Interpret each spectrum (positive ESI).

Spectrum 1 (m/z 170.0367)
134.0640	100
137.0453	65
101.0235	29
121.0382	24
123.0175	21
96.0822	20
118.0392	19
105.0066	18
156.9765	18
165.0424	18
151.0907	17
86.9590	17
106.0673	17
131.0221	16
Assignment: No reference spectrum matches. No confident formula. Elutes at 0.3 min.

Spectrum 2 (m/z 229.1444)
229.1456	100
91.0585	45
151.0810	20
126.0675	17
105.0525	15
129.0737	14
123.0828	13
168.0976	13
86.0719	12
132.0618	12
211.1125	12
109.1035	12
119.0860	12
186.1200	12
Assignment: Ion formula probably C12H21O4+. The call may need more than this one scan. Some main peaks are unassigned, so the spectrum may be mixed. Elutes at 2.4 min.

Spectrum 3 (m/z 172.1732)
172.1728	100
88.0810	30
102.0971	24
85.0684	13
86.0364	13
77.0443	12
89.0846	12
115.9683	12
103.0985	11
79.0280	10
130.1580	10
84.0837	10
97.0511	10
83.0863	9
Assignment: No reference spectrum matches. No confident formula. Elutes at 2.7 min.

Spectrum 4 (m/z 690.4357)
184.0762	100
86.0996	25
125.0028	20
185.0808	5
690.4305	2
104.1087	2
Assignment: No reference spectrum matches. Formula candidates: C35H65NO10P+, score 0.10. Elutes at 3.4 min.

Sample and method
Organism or sample type: Mus musculus
Acquired on: maXis
Study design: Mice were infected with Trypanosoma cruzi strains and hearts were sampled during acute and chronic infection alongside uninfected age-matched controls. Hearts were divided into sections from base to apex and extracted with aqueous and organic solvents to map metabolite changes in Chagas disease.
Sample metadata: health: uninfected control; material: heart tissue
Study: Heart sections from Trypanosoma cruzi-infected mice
